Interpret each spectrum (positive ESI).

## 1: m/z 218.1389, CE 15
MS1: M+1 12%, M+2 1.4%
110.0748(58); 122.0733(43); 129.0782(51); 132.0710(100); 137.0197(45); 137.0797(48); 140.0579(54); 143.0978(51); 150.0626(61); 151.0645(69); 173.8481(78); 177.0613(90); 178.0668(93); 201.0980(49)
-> Tentative composition C10H20NO4+. A better scan would help confirm this. Some main peaks are unassigned, so the spectrum may be mixed. Retention time: 7.5 min.

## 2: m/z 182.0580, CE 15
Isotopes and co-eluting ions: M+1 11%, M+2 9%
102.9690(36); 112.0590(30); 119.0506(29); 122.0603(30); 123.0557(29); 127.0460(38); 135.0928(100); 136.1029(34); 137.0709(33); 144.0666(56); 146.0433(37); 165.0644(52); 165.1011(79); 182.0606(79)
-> Fragments with one fitting formula: 123.0557 C6H7N2O+. Retention time: 7.5 min.

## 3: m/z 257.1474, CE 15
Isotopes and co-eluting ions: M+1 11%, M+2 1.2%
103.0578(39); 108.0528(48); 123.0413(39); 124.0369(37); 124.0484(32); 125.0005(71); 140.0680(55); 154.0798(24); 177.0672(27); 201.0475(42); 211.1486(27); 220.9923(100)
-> The ion is C10H22N2NaO4+. A better scan would help confirm this. Confidence 0.93. Retention time: 7.6 min.
Peak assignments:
140.0680 C5H11NNaO2+
124.0369 C4H7NNaO2+

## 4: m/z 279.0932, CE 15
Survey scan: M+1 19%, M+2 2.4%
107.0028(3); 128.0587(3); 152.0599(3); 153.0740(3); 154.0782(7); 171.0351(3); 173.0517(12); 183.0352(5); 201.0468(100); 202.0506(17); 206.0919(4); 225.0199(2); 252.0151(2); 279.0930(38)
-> Tentatively Triphenylphosphine oxide, O=P(c1ccccc1)(c1ccccc1)c1ccccc1 (C18H15OP, [M+H]+). A better scan would help confirm this. Confidence 0.70. Retention time: 7.6 min.
Peak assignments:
279.0930 C18H16OP+ precursor
201.0468 C12H10OP+ (loss of C6H6)
Ranked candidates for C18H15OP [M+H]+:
0.70 Triphenylphosphine oxide, O=P(c1ccccc1)(c1ccccc1)c1ccccc1
0.30 none of these

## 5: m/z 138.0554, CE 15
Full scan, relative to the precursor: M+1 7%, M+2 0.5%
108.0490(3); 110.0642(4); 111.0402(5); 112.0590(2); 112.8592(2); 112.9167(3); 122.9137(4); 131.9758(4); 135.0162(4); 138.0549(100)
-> Tentative composition C7H8NO2+. A better scan would help confirm this. Retention time: 7.7 min.

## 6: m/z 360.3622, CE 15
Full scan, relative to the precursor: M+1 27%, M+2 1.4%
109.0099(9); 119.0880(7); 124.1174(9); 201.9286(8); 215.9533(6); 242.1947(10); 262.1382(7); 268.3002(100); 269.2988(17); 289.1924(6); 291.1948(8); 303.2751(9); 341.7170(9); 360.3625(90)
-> [M]+ of C25H46N; a weak lead is Cetalkonium, CCCCCCCCCCCCCCCC[N+](C)(C)Cc1ccccc1 or something close to it. Likely class: Benzene and substituted derivatives. Confidence 0.58. Retention time: 7.7 min.
Peak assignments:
360.3625 C25H46N+ precursor
268.3002 C18H38N+ (loss of C7H8)
Ranked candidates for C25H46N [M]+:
0.58 Cetalkonium, CCCCCCCCCCCCCCCC[N+](C)(C)Cc1ccccc1
0.03 benzyl-diethyl-tetradecylazanium, CCCCCCCCCCCCCC[N+](CC)(CC)Cc1ccccc1
0.39 none of these

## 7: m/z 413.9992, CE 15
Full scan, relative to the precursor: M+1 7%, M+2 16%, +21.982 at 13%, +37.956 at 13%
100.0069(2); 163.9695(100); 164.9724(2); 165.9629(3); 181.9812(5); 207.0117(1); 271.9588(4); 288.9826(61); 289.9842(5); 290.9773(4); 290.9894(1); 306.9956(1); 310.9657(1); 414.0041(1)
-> Reads as inorganic or metal-containing ion. Confidence 0.80. Retention time: 7.8 min.

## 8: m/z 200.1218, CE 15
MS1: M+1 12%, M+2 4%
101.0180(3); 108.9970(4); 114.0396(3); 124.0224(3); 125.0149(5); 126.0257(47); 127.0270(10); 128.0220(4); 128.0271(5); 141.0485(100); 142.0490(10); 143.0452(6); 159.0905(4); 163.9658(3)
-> Tentative composition C9H18N3S+. A better scan would help confirm this. Confidence 0.76. Retention time: 7.8 min.
Peak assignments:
141.0485 C6H9N2S+ (loss of C3H9N)
126.0257 C5H6N2S+•

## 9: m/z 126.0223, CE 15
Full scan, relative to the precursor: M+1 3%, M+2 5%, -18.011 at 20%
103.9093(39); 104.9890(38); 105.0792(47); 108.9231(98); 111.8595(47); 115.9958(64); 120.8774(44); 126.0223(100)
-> Tentative composition C2H8NO3S+. A better scan would help confirm this. Some main peaks are unassigned, so the spectrum may be mixed. Retention time: 7.9 min.

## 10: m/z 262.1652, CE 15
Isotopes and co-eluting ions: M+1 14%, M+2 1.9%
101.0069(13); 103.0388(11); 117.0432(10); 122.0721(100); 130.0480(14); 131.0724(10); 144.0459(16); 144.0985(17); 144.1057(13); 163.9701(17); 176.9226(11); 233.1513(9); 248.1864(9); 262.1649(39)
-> Fragments with one fitting formula: 103.0388 C4H7O3+. Retention time: 8.0 min.

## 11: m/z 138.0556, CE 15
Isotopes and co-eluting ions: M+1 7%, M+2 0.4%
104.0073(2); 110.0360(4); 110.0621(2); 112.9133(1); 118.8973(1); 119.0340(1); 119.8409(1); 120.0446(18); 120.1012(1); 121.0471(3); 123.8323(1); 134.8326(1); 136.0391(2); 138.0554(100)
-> Precursor loses H2O to 120.0446, CO to 110.0621. Retention time: 8.0 min.

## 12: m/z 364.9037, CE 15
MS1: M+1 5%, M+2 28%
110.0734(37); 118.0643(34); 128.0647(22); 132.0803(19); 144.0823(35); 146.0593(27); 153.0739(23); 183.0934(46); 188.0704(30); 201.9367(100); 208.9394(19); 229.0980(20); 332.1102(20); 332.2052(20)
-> Unknown. Retention time: 8.1 min.

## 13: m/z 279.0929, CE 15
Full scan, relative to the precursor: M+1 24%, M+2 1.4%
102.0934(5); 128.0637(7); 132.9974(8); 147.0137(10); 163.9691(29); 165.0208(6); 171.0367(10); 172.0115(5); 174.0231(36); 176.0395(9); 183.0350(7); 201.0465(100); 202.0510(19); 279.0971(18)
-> Tentatively Triphenylphosphine oxide, O=P(c1ccccc1)(c1ccccc1)c1ccccc1 (C18H15OP, [M+H]+). Confidence 0.58. Retention time: 8.1 min.
Peak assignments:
279.0971 C18H16OP+ precursor
201.0465 C12H10OP+ (loss of C6H6)
174.0231 C10H7OP+•
Ranked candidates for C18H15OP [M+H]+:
0.58 Triphenylphosphine oxide, O=P(c1ccccc1)(c1ccccc1)c1ccccc1
0.42 none of these

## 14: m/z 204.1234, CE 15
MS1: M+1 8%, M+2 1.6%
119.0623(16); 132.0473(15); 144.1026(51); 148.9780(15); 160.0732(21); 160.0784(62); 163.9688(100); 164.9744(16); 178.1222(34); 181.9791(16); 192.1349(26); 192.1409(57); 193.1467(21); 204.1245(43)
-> Tentative composition C9H18NO4+. A better scan would help confirm this. Some main peaks are unassigned, so the spectrum may be mixed. Retention time: 8.1 min.

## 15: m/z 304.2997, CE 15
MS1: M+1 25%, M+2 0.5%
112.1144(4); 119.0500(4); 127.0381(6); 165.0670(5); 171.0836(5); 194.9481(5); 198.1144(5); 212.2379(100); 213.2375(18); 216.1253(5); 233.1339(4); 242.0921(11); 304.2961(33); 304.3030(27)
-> [M]+ of C21H38N; a weak lead is Benzododecinium, CCCCCCCCCCCC[N+](C)(C)Cc1ccccc1 or something close to it. Likely class: Benzene and substituted derivatives. Confidence 0.58. Retention time: 8.2 min.
Peak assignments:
304.3030 C21H38N+ precursor
212.2379 C14H30N+ (loss of C7H8)
Ranked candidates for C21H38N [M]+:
0.58 Benzododecinium, CCCCCCCCCCCC[N+](C)(C)Cc1ccccc1
0.42 none of these

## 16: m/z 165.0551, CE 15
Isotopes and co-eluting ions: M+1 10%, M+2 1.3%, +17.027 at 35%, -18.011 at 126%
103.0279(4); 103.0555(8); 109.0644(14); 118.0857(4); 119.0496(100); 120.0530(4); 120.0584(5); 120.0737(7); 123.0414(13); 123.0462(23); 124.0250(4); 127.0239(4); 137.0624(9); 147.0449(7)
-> Tentative composition C9H9O3+. Confidence 0.51. Retention time: 8.2 min.
Peak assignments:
147.0449 C9H7O2+ (loss of H2O)
119.0496 C8H7O+ (loss of CH2O2)
109.0644 C7H9O+ (loss of C2O2)
103.0555 C8H7+ (loss of CH2O3)

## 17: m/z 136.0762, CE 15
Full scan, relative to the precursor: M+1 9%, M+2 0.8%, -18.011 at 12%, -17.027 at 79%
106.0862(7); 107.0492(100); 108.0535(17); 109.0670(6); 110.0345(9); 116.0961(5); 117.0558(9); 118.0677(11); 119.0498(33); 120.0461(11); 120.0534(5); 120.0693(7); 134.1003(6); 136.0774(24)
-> Tentative composition C8H10NO+. A better scan would help confirm this. Confidence 0.89. Retention time: 8.2 min.
Peak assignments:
136.0774 C8H10NO+ precursor
119.0498 C8H7O+ (loss of NH3)
107.0492 C7H7O+ (loss of CH3N)

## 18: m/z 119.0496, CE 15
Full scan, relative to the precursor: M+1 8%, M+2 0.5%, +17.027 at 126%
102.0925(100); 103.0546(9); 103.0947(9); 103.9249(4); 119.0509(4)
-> Tentative composition C8H7O+. May be an in-source fragment. Some main peaks are unassigned, so the spectrum may be mixed. Retention time: 8.2 min.

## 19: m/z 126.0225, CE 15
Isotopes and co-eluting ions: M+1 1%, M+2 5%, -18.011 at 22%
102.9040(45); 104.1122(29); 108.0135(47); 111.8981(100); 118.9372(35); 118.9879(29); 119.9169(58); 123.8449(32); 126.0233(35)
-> Tentative composition C2H8NO3S+. A better scan would help confirm this. Some main peaks are unassigned, so the spectrum may be mixed. Retention time: 8.3 min.

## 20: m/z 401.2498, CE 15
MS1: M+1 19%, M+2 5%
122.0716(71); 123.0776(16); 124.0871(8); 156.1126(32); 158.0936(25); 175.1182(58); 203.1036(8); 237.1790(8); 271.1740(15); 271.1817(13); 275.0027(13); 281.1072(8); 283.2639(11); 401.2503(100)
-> Fragments with one fitting formula: 124.0871 C6H10N3+, 122.0716 C6H8N3+. Retention time: 8.3 min.

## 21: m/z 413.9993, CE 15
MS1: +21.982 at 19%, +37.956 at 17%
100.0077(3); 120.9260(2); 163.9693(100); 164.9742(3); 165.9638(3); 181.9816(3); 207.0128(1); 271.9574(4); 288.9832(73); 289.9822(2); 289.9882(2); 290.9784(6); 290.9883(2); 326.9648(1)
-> Reads as inorganic or metal-containing ion. Confidence 0.80. Retention time: 8.3 min.

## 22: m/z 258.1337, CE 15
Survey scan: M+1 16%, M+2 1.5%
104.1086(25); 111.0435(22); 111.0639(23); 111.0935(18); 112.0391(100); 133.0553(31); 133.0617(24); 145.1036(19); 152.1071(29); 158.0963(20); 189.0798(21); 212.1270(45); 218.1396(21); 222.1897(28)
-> Tentative composition C12H20NO5+. Another ion of the same compound would help confirm this. Retention time: 8.3 min.

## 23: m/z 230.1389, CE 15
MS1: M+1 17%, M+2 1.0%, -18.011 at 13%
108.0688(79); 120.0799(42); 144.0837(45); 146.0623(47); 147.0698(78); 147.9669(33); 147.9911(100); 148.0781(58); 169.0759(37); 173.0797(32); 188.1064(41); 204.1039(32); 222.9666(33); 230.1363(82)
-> No confident match or formula. Retention time: 8.4 min.

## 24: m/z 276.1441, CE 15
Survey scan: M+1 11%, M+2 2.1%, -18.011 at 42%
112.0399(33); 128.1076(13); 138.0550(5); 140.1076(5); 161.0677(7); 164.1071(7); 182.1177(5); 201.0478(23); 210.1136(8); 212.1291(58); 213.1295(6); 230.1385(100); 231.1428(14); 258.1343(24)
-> Tentative composition C12H22NO6+. A better scan would help confirm this. Confidence 0.85. Retention time: 8.4 min.
Peak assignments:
258.1343 C12H20NO5+ (loss of H2O)
230.1385 C11H20NO4+ (loss of CH2O2)
212.1291 C11H18NO3+ (loss of CH2O2 + H2O)
210.1136 C11H16NO3+ (loss of CH6O3)
182.1177 C10H16NO2+ (loss of C2H6O4)
164.1071 C10H14NO+
140.1076 C8H14NO+
138.0550 C7H8NO2+
128.1076 C7H14NO+
112.0399 C5H6NO2+

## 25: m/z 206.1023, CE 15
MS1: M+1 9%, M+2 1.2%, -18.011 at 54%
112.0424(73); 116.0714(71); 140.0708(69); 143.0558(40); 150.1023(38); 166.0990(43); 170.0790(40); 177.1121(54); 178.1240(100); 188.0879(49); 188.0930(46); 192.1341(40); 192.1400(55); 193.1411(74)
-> Tentative composition C8H16NO5+. Some main peaks are unassigned, so the spectrum may be mixed. Retention time: 8.4 min.

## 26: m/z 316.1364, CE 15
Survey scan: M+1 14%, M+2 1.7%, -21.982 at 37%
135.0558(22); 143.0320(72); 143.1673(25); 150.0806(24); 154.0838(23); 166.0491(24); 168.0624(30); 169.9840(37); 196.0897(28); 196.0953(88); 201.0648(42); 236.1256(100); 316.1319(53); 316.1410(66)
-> Tentative composition C12H23NNaO7+. Another ion of the same compound would help confirm this. Retention time: 8.5 min.

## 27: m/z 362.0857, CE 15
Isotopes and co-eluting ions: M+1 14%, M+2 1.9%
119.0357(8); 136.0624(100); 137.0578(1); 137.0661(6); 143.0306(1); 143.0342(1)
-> Ion C11H17N5O7P+, likely [M+H]+ of C11H16N5O7P; structure open. Confidence 0.74. Retention time: 8.5 min.
Peak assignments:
136.0624 C5H6N5+
119.0357 C5H3N4+
Ranked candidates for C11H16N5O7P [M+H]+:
0.07 COP(=O)(O)OCC1OC(n2cnc3c(N)ncnc32)C(O)C1O
0.06 2'-O-methyladenosine 5'-monophosphate, COC1C(O)C(COP(=O)(O)O)OC1n1cnc2c(N)ncnc21
0.03 Nc1ncnc2c1ncn2C1OC(C(O)CP(=O)(O)O)C(O)C1O
0.84 none of these

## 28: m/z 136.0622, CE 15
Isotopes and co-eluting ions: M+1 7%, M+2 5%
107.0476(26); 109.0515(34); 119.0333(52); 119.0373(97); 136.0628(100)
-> The ion is C5H6N5+. A better scan would help confirm this. Retention time: 8.5 min.

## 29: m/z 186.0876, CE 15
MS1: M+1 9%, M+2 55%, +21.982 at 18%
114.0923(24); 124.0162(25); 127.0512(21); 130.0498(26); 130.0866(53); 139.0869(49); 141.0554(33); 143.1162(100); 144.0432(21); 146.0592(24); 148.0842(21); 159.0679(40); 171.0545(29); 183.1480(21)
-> Fragments with one fitting formula: 141.0554 C7H9O3+, 139.0869 C7H11N2O+, 130.0866 C6H12NO2+, 130.0498 C5H8NO3+, 114.0923 C6H12NO+. Retention time: 8.6 min.

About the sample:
MS platform: Waters SYNAPT G2-S
